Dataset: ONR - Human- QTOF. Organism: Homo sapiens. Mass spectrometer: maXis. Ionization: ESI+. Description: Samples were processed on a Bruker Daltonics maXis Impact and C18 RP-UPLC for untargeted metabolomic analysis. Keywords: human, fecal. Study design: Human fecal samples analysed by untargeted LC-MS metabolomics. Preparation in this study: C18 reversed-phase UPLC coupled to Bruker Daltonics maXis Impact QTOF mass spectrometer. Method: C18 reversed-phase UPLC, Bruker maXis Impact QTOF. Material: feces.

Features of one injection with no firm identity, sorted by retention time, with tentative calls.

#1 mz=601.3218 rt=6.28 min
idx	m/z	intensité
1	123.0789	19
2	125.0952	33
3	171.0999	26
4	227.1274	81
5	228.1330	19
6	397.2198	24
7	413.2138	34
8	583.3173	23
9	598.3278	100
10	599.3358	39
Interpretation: Composition C30H49O12+; not identified further. This scan alone may not settle the call.

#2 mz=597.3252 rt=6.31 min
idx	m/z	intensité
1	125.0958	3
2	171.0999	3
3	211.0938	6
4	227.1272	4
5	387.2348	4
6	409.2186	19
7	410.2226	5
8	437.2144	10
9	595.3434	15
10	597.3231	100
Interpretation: Tentative composition C29H50NaO11+.
Annotated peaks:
- 597.3231 precursor
- 437.2144 C21H34NaO8+
- 409.2186 C20H34NaO7+
- 227.1272 C12H19O4+
- 211.0938 C9H16NaO4+
- 125.0958 C8H13O+

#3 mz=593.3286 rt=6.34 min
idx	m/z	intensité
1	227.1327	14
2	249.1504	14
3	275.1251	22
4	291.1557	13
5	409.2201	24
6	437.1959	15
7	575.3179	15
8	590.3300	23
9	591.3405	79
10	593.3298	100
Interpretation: Mass differences fit H2O to 575.3179. Formula: undetermined. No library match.

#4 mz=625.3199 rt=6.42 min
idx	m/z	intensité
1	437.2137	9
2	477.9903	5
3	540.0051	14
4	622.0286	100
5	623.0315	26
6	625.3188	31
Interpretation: Tentative composition C30H50NaO12+. This scan alone may not settle the call. Some main peaks are unassigned, so the spectrum may be mixed.

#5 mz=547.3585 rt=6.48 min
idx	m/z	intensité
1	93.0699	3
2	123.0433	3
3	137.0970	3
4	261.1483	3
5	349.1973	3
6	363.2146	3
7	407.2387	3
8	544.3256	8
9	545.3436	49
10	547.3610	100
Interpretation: Tentative composition C30H52NaO7+.

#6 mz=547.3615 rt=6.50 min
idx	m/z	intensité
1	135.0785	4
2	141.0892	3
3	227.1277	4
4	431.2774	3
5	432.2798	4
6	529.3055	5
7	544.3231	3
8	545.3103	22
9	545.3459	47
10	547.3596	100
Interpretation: Tentative composition C30H52NaO7+. This scan alone may not settle the call.

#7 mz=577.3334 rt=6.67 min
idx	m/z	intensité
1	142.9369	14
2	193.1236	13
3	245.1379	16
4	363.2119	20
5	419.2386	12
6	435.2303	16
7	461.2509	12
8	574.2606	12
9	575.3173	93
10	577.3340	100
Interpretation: Formula: undetermined. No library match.

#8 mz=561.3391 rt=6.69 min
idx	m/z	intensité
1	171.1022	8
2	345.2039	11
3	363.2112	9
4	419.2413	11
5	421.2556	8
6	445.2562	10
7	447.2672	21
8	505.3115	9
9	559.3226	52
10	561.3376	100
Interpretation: Formula: undetermined. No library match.

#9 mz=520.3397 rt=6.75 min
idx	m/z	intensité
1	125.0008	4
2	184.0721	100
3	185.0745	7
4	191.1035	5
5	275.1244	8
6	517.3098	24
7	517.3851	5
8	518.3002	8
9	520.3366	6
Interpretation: Likely formula C26H50NO7P ([M+H]+, ion C26H51NO7P+). Class: Glycerophospholipids. (p = 0.87).
Annotated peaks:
- 520.3366 precursor
- 275.1244 C9H24O7P+
- 184.0721 C5H15NO4P+

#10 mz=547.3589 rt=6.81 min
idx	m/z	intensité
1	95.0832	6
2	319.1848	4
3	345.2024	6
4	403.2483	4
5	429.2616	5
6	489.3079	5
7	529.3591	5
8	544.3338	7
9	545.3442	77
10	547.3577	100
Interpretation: Tentative composition C30H52NaO7+.

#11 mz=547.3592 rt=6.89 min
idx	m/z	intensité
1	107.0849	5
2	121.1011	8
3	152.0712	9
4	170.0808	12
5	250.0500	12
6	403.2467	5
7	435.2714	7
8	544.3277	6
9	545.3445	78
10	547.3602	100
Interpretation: Tentative composition C30H52NaO7+. This scan alone may not settle the call.

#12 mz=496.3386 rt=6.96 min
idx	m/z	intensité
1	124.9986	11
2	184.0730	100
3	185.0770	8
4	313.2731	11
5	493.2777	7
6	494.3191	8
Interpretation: Composition C24H51NO7P+; not identified further. This scan alone may not settle the call. (p = 0.97).
Annotated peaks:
- 313.2731 C19H37O3+
- 184.0730 C5H15NO4P+
- 124.9986 C2H6O4P+

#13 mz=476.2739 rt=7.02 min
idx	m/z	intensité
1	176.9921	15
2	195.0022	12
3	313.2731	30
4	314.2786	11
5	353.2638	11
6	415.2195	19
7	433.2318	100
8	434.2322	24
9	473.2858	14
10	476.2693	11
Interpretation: Tentatively the lipid LPE 16:0 (C21H44NO7P, [M+Na]+). (p = 0.56).
Annotated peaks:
- 476.2693 precursor
- 433.2318 C19H39NaO7P+ loss of C2H5N
- 415.2195 C19H37NaO6P+ loss of C2H7NO
- 353.2638 C19H38NaO4+
- 313.2731 C19H37O3+
- 195.0022 C3H9NaO6P+
- 176.9921 C3H7NaO5P+

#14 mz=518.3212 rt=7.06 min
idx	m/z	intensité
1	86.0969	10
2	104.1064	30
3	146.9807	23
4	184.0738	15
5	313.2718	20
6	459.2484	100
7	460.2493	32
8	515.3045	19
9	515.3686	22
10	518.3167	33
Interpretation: Tentatively the lipid LPC 16:0 (C24H50NO7P, [M+Na]+). (p = 0.65).
Annotated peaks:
- 518.3167 precursor
- 459.2484 C21H41NaO7P+ loss of C3H9N
- 313.2718 C19H37O3+
- 184.0738 C5H15NO4P+
- 146.9807 C2H5NaO4P+
- 104.1064 C5H14NO+
- 86.0969 C5H12N+

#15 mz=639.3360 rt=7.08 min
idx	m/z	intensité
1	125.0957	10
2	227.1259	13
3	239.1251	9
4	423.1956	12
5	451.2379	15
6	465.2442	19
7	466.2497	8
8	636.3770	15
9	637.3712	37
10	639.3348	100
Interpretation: By mass alone: 125.0957 C8H13O+. Formula: undetermined. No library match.

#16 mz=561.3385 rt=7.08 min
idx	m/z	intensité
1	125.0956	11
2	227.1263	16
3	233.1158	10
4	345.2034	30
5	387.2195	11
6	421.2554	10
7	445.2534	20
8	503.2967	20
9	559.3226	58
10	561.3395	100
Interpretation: Tentative composition C30H50NaO8+. (p = 0.59).
Annotated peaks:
- 561.3395 precursor
- 445.2534 C24H38NaO6+
- 233.1158 C14H17O3+
- 227.1263 C12H19O4+
- 125.0956 C8H13O+

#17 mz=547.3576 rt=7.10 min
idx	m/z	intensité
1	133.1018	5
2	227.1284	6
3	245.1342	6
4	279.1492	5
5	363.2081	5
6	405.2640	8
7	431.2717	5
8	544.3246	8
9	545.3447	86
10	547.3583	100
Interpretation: Tentative composition C30H52NaO7+. This scan alone may not settle the call.

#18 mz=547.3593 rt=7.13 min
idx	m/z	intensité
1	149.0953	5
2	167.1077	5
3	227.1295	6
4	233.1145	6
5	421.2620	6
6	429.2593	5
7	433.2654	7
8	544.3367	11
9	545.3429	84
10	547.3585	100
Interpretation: Tentative composition C30H52NaO7+. This scan alone may not settle the call.

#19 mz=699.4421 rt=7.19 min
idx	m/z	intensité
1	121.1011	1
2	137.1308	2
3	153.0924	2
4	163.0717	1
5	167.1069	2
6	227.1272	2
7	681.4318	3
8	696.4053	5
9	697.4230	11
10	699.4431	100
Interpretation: Mass differences fit H2O to 681.4318. By mass alone: 167.1069 C10H15O2+, 121.1011 C9H13+. Formula: undetermined. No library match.

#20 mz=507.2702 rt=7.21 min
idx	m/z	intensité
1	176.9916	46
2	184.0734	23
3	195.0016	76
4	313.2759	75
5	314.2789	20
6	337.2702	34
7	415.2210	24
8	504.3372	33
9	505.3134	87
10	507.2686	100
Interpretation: Tentative composition C22H45NaO9P+. Class: Glycerophospholipids. (p = 0.56).
Annotated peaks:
- 507.2686 precursor
- 415.2210 C19H37NaO6P+ loss of C3H8O3
- 337.2702 C19H38NaO3+
- 195.0016 C3H9NaO6P+
- 184.0734 C9H12O4+•
- 176.9916 C3H7NaO5P+

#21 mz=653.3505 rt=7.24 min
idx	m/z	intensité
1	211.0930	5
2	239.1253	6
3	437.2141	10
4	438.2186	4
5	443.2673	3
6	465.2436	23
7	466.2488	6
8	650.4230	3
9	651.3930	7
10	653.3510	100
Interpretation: Likely formula C32H54O12 ([M+Na]+, ion C32H54NaO12+). Another ion of the same compound would help confirm this. (p = 0.76).
Annotated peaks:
- 653.3510 precursor
- 465.2436 C23H38NaO8+
- 239.1253 C11H20NaO4+
- 211.0930 C9H16NaO4+

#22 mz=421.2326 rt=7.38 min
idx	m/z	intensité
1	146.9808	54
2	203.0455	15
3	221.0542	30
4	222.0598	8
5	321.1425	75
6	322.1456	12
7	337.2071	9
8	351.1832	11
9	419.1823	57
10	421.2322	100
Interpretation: Tentatively Tri(butoxyethyl)phosphate, CCCCOCCOP(=O)(OCCOCCCC)OCCOCCCC (C18H39O7P, [M+Na]+). Class: Organic phosphoric acids and derivatives. This scan alone may not settle the call. (p = 0.54).
Ranked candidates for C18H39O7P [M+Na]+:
- Tri(butoxyethyl)phosphate, CCCCOCCOP(=O)(OCCOCCCC)OCCOCCCC, p=59%
- none of these, p=41%
Annotated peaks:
- 421.2322 precursor
- 321.1425 C12H27NaO6P+
- 221.0542 C6H15NaO5P+
- 146.9808 C2H5NaO4P+

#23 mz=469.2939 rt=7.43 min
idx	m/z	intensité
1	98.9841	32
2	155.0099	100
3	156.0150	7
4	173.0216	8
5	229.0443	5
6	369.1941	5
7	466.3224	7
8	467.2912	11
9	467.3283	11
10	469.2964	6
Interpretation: Tentatively the lipid LPG O-16:1 (C22H45O8P, [M+H]+). (p = 0.67).
Annotated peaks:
- 155.0099 C3H8O5P+
- 98.9841 H4O4P+

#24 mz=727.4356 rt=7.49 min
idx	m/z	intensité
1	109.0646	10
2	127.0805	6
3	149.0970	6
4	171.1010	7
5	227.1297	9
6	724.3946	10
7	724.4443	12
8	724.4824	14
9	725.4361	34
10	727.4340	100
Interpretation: By mass alone: 109.0646 C7H9O+. Formula: undetermined. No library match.

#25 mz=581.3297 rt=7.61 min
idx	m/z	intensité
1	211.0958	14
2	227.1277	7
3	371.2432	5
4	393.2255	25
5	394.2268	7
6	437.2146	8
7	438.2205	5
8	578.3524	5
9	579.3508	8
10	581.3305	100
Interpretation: Tentative composition C29H50NaO10+.
Annotated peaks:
- 581.3305 precursor
- 438.2205 C21H35NaO8+•
- 437.2146 C21H34NaO8+
- 371.2432 C20H35O6+
- 227.1277 C12H19O4+
- 211.0958 C11H15O4+

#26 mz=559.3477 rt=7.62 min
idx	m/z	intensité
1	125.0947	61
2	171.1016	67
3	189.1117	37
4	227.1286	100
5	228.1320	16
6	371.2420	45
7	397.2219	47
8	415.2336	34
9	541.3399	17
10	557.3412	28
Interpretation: Composition C29H51O10+; not identified further. Class: Glycerolipids. (p = 0.99).
Annotated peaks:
- 415.2336 C21H35O8+
- 397.2219 C21H33O7+
- 371.2420 C20H35O6+
- 189.1117 C9H17O4+
- 171.1016 C9H15O3+

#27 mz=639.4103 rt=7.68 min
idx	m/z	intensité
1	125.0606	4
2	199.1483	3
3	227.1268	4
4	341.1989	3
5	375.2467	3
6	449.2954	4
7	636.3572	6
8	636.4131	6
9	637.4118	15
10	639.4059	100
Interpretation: Formula: undetermined. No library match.

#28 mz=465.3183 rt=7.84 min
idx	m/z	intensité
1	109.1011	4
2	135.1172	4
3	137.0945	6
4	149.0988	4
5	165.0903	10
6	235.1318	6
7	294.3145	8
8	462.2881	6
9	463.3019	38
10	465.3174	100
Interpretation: By mass alone: 135.1172 C10H15+, 109.1011 C8H13+. Formula: undetermined. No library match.

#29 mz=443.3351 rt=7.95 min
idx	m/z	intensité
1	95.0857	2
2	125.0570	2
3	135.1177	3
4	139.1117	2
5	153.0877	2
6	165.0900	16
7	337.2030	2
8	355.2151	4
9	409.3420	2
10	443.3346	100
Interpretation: By mass alone: 139.1117 C9H15O+, 95.0857 C7H11+. Formula: undetermined. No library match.

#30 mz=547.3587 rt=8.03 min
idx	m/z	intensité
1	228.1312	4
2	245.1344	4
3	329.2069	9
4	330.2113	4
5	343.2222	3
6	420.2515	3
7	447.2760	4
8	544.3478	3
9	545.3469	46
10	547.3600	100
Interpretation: Tentative composition C30H52NaO7+. This scan alone may not settle the call.
